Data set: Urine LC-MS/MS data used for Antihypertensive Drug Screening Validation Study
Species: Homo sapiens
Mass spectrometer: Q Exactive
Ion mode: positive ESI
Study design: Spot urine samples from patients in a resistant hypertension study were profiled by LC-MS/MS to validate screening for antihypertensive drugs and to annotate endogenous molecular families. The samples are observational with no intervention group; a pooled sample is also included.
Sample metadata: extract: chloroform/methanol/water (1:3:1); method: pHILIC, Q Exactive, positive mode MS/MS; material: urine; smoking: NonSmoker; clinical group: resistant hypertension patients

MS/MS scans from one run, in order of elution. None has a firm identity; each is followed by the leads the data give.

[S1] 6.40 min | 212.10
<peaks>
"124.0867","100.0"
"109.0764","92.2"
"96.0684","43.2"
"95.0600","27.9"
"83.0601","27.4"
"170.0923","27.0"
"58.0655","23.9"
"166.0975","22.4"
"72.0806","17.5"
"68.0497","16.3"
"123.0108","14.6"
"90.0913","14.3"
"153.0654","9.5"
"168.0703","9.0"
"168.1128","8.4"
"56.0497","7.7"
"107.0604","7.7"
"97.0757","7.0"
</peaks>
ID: Low-mass fragments fit 170.0923 C7H12N3O2+, 97.0757 C5H9N2+, 90.0913 C4H12NO+, 83.0601 C4H7N2+, 72.0806 C4H10N+, 68.0497 C4H6N+, 58.0655 C3H8N+, 56.0497 C3H6N+. No confident formula. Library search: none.

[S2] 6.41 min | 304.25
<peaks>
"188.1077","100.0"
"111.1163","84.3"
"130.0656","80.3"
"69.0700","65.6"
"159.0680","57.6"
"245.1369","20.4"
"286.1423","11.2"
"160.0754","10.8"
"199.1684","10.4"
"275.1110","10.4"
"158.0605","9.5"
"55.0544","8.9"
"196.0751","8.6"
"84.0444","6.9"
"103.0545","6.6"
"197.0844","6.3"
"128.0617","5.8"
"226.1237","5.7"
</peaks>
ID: Low-mass fragments fit 103.0545 C8H7+, 84.0444 C4H6NO+, 69.0700 C5H9+, 55.0544 C4H7+. No confident formula. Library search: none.

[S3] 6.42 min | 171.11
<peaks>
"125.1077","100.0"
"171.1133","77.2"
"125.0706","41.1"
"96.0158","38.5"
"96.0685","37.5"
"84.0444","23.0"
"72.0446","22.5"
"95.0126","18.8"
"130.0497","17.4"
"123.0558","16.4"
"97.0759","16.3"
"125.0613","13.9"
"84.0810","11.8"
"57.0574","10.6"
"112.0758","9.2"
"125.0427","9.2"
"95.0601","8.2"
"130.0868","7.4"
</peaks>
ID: Low-mass fragments fit 125.0706 C6H9N2O+, 97.0759 C5H9N2+, 95.0601 C5H7N2+. No confident formula. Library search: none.

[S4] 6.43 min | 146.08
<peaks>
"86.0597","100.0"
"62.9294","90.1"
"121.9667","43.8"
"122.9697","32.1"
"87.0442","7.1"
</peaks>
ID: Low-mass fragments fit 87.0442 C4H7O2+, 86.0597 C4H8NO+. No confident formula. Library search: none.

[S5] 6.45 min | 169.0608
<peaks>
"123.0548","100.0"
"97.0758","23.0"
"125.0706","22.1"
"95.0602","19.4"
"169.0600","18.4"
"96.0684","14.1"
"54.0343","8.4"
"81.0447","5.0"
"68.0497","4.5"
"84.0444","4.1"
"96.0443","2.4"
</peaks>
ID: Low-mass fragments fit 125.0706 C6H9N2O+, 97.0758 C5H9N2+, 95.0602 C5H7N2+, 54.0343 C3H4N+. No confident formula. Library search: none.

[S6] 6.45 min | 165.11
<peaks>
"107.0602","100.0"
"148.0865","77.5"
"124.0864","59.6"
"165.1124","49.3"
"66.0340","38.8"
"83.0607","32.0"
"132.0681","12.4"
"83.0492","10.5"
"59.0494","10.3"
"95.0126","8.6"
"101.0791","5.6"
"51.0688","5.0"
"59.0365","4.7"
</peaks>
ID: Low-mass fragments fit 83.0607 C4H7N2+. No confident formula. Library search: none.

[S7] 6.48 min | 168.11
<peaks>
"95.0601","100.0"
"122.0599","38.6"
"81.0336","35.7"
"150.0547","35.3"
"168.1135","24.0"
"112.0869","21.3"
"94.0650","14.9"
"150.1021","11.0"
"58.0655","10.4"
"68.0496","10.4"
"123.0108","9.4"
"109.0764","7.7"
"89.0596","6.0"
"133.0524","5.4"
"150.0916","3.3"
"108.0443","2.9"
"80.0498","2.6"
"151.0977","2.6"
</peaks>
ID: Low-mass fragments fit 112.0869 C5H10N3+, 89.0596 C4H9O2+, 58.0655 C3H8N+. No confident formula. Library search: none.

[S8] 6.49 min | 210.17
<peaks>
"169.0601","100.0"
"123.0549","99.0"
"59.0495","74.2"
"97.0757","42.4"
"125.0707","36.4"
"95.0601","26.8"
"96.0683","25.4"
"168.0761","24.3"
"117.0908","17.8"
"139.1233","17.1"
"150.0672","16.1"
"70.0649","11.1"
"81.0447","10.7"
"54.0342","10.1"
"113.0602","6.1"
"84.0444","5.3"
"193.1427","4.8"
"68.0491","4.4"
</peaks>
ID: Low-mass fragments fit 139.1233 C8H15N2+, 97.0757 C5H9N2+, 95.0601 C5H7N2+, 81.0447 C4H5N2+. No confident formula. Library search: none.

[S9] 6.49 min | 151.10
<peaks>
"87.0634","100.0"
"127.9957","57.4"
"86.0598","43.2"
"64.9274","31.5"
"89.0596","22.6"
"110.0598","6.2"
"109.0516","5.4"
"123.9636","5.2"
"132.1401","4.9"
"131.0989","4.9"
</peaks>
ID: Low-mass fragments fit 110.0598 C6H8NO+, 86.0598 C4H8NO+. No confident formula. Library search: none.

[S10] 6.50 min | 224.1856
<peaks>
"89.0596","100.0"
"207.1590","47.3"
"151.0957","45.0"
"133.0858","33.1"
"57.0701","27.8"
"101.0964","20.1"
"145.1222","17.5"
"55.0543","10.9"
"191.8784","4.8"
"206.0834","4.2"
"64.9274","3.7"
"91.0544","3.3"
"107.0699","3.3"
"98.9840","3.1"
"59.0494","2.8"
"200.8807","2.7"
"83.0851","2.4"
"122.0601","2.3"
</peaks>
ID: No confident formula. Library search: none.

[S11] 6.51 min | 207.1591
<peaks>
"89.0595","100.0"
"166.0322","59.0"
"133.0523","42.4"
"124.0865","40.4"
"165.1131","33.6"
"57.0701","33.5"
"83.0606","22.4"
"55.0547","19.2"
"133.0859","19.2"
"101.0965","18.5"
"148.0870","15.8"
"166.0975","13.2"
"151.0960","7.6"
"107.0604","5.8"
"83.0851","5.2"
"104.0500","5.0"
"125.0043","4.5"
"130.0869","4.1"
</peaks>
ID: Low-mass fragments fit 165.1131 C8H13N4+, 148.0870 C8H10N3+, 133.0859 C6H13O3+, 124.0865 C6H10N3+, 107.0604 C6H7N2+, 101.0965 C6H13O+, 89.0595 C4H9O2+, 83.0606 C4H7N2+, 57.0701 C4H9+. Possible markers: 133.0859 (polyethylene glycol unit), 89.0595 (polyethylene glycol unit). No confident formula. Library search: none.

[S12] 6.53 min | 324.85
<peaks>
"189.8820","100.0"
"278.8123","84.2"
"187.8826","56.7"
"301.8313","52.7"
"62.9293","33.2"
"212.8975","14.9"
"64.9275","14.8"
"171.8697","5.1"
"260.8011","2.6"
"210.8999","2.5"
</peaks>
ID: Reads as inorganic or metal-containing ion.

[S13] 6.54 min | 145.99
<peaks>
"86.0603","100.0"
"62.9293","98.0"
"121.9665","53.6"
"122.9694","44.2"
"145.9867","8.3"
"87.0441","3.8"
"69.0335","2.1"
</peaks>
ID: Reads as inorganic or metal-containing ion.

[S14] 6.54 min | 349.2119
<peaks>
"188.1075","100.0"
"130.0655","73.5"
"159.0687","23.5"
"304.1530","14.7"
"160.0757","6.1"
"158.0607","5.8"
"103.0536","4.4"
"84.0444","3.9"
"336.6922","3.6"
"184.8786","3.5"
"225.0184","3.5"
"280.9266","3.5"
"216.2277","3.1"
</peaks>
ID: Low-mass fragments fit 130.0655 C9H8N+. Possible markers: 130.0655 (indole methylene). No confident formula. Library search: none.

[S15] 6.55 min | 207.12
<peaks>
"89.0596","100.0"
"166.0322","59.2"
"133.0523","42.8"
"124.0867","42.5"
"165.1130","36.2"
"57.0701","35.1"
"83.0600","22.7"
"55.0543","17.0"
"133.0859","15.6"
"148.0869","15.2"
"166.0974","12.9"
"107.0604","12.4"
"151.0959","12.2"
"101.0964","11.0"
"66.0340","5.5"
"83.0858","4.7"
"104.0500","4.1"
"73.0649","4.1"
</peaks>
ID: Low-mass fragments fit 133.0859 C6H13O3+, 124.0867 C6H10N3+, 83.0600 C4H7N2+, 66.0340 C4H4N+, 57.0701 C4H9+, 55.0543 C4H7+. Possible markers: 133.0859 (polyethylene glycol unit). No confident formula. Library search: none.

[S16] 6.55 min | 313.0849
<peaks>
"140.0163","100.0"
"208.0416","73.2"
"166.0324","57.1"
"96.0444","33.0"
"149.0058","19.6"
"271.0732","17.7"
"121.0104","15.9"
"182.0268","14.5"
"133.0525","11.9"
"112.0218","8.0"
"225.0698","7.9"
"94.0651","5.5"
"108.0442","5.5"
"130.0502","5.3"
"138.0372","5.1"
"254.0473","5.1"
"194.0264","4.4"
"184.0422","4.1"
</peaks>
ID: Low-mass fragments fit 130.0502 C5H8NO3+, 108.0442 C6H6NO+, 96.0444 C5H6NO+, 94.0651 C6H8N+. No confident formula. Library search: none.

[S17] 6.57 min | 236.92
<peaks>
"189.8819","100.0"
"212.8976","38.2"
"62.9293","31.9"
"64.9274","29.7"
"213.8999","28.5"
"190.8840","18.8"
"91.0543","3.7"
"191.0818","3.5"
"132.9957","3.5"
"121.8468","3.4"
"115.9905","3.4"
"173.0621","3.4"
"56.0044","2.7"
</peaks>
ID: Reads as inorganic or metal-containing ion.

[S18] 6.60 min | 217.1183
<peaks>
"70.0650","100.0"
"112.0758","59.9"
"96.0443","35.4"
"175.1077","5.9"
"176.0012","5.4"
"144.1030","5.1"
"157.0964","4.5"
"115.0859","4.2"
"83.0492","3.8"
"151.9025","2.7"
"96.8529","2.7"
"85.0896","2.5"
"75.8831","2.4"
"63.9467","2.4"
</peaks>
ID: Low-mass fragments fit 112.0758 C6H10NO+, 96.0443 C5H6NO+, 70.0650 C4H8N+. Possible markers: 70.0650 (proline immonium). No confident formula. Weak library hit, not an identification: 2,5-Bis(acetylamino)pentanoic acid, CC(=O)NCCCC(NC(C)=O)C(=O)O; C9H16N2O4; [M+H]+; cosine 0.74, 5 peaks.

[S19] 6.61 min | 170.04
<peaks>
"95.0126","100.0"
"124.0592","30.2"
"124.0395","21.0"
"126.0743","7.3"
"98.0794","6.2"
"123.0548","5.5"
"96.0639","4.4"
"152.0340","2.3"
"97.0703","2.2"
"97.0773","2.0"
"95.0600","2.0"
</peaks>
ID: Low-mass fragments fit 95.0126 C5H3O2+. No confident formula. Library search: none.

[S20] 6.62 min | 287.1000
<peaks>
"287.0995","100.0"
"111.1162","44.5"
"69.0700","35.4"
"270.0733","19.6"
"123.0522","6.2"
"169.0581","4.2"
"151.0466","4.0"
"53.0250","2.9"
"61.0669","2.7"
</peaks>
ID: Low-mass fragments fit 69.0700 C5H9+. No confident formula. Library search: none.

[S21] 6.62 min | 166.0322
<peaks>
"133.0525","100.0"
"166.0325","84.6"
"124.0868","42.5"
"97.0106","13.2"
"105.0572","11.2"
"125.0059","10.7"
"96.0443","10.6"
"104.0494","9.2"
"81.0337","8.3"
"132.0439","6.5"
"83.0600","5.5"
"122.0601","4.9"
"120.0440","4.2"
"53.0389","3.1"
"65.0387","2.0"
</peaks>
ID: Low-mass fragments fit 104.0494 C7H6N+, 81.0337 C5H5O+. No confident formula. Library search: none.

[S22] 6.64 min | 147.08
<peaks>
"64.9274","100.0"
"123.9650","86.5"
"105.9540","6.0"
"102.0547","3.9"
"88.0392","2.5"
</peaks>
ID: Reads as inorganic or metal-containing ion.

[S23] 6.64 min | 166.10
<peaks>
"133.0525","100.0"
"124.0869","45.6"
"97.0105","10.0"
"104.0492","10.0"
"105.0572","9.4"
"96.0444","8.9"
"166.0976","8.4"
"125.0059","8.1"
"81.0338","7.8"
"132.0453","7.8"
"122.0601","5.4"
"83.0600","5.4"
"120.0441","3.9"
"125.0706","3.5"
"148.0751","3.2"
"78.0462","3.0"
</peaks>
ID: No confident formula. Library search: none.

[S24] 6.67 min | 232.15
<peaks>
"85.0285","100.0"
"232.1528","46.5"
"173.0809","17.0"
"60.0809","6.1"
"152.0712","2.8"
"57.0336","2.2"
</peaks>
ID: No confident formula. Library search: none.

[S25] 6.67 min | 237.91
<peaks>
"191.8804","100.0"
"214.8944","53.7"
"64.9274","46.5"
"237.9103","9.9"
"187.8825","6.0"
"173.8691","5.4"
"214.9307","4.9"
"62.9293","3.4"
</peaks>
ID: Reads as inorganic or metal-containing ion.
